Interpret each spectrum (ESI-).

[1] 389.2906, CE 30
[59.014,1000] [C2H3O2-]
Call: Ion formula C21H41O6-; adduct and structure open. The spectrum may be mixed. It comes off at 1247 s.

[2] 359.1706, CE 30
[59.014,1000] [C2H3O2-],[110.525,437],[194.520,486]
Call: Tentative composition C17H27O8-. A better scan would help confirm this. The spectrum may be mixed. It comes off at 1244 s.

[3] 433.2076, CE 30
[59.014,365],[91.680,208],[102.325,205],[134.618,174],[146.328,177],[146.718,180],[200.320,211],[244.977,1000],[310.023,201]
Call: Tentative composition C20H33O10-. A better scan would help confirm this. Some main peaks are unassigned, so the spectrum may be mixed. The spectrum may be mixed. It comes off at 1245 s.

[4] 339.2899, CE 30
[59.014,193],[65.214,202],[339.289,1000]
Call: Ion formula C21H39O3-; adduct and structure open. A better scan would help confirm this. The spectrum may be mixed. It comes off at 1245 s.

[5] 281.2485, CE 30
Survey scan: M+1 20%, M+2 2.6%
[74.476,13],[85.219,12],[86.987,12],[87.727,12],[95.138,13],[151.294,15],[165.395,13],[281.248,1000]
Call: Tentative composition C18H33O2-. A better scan would help confirm this. It comes off at 1244 s.

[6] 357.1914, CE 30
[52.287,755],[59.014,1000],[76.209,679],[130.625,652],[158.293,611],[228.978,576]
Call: Tentative composition C18H29O7-. A better scan would help confirm this. Some main peaks are unassigned, so the spectrum may be mixed. The spectrum may be mixed. It comes off at 1243 s.

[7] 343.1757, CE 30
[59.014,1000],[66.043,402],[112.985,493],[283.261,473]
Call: Tentative composition C17H27O7-. Some main peaks are unassigned, so the spectrum may be mixed. The spectrum may be mixed. It comes off at 1244 s.

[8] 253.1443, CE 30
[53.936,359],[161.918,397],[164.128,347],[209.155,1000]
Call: Ion C14H21O4-, likely [M-H]- of C14H22O4; structure open. The spectrum may be mixed. It comes off at 1243 s.

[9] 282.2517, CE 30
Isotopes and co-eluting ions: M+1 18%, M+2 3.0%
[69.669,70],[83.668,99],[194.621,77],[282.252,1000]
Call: Tentative composition C18H33O2-. The selected precursor is its M+1 isotope peak. It comes off at 1246 s.

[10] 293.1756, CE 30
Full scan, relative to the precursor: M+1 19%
[59.014,50] [C2H3O2-],[61.988,47],[192.116,119] [C12H16O2-•],[193.160,1000] [C13H21O-],[221.154,53] [C14H21O2- loss of C3H4O2],[236.105,67],[249.185,471] [C16H25O2- loss of CO2],[293.176,459] [precursor]
Call: Ion C17H25O4-, likely [M-H]- of C17H26O4; structure open. It comes off at 1248 s.

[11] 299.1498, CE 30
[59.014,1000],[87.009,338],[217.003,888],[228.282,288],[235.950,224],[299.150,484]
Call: Tentative composition C15H23O6-. A better scan would help confirm this. The spectrum may be mixed. It comes off at 1244 s.

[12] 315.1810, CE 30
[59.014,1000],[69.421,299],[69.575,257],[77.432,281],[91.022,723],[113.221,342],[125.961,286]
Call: Tentative composition C16H27O6-. Some main peaks are unassigned, so the spectrum may be mixed. The spectrum may be mixed. It comes off at 1247 s.

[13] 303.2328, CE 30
[59.014,1000] [C2H3O2-],[66.582,425],[87.009,477],[303.233,922] [precursor]
Call: Ion formula C20H31O2-; adduct and structure open. A better scan would help confirm this. The spectrum may be mixed. It comes off at 1244 s.

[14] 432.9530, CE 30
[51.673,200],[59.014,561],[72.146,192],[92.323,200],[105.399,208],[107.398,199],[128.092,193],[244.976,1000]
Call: Reads as inorganic or metal-containing ion. A better scan would help confirm this. The spectrum may be mixed. It comes off at 1243 s.

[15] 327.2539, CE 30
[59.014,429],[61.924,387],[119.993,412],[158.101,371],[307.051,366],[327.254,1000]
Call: Tentative composition C19H35O4-. Some main peaks are unassigned, so the spectrum may be mixed. The spectrum may be mixed. It comes off at 1245 s.

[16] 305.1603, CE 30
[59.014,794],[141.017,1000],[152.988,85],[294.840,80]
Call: Tentative composition C14H25O7-. A better scan would help confirm this. Some main peaks are unassigned, so the spectrum may be mixed. The spectrum may be mixed. It comes off at 1243 s.

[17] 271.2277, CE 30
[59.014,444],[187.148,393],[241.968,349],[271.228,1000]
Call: Tentative composition C16H31O3-. The spectrum may be mixed. It comes off at 1245 s.

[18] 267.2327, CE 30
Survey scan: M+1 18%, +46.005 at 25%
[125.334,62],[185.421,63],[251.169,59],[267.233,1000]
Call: Tentative composition C17H31O2-. A better scan would help confirm this. It comes off at 1246 s.

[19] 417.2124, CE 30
[59.014,1000] [C2H3O2-],[72.296,170],[108.223,153],[112.383,157],[113.025,164] [C5H5O3-],[131.365,183],[139.682,152],[223.499,176],[311.519,166]
Call: Ion formula C20H33O9-; adduct and structure open. A better scan would help confirm this. The spectrum may be mixed. It comes off at 1244 s.

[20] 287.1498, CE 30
[59.014,1000] [C2H3O2-],[185.963,42],[203.973,126],[227.973,180],[228.981,47]
Call: Tentative composition C14H23O6-. The spectrum may be mixed. It comes off at 1247 s.

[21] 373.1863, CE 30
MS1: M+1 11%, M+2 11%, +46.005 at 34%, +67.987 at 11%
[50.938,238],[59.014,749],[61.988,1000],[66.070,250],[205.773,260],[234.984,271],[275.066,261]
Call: Tentative composition C18H29O8-. A better scan would help confirm this. Some main peaks are unassigned, so the spectrum may be mixed. It comes off at 1247 s.

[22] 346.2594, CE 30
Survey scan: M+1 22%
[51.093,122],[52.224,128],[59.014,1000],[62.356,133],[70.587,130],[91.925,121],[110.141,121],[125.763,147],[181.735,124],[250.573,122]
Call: Ion formula C18H36NO5-; adduct and structure open. Some main peaks are unassigned, so the spectrum may be mixed. It comes off at 1246 s.

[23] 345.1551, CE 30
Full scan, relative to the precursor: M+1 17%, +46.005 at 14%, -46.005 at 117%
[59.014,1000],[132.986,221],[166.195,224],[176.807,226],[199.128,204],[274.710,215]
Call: Ion formula C16H25O8-; adduct and structure open. A better scan would help confirm this. Some main peaks are unassigned, so the spectrum may be mixed. It comes off at 1247 s.

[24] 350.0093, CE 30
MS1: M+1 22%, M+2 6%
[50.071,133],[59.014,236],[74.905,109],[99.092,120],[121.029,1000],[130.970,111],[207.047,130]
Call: No confident formula. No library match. It comes off at 1248 s.

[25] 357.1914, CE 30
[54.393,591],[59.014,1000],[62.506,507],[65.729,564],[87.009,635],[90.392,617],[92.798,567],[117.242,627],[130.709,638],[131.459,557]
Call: Ion formula C18H29O7-; adduct and structure open. Some main peaks are unassigned, so the spectrum may be mixed. The spectrum may be mixed. It comes off at 1249 s.

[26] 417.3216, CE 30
[54.813,142],[59.014,1000] [C2H3O2-],[78.626,137],[124.182,153],[160.311,124],[231.519,135],[346.836,145]
Call: Ion formula C23H45O6-; adduct and structure open. A better scan would help confirm this. The spectrum may be mixed. It comes off at 1245 s.

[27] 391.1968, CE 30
[59.014,1000] [C2H3O2-],[64.417,102],[71.455,98],[137.429,90]
Call: Tentative composition C18H31O9-. A better scan would help confirm this. The spectrum may be mixed. It comes off at 1249 s.

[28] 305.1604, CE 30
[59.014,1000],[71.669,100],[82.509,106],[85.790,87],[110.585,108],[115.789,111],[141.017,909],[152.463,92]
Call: Tentative composition C14H25O7-. A better scan would help confirm this. Some main peaks are unassigned, so the spectrum may be mixed. The spectrum may be mixed. It comes off at 1249 s.

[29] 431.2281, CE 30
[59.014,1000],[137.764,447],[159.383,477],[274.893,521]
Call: Tentative composition C21H35O9-. A better scan would help confirm this. Some main peaks are unassigned, so the spectrum may be mixed. The spectrum may be mixed. It comes off at 1243 s.

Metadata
Mass spectrometer: Thermo Orbitrap ID-X Tribrid
Study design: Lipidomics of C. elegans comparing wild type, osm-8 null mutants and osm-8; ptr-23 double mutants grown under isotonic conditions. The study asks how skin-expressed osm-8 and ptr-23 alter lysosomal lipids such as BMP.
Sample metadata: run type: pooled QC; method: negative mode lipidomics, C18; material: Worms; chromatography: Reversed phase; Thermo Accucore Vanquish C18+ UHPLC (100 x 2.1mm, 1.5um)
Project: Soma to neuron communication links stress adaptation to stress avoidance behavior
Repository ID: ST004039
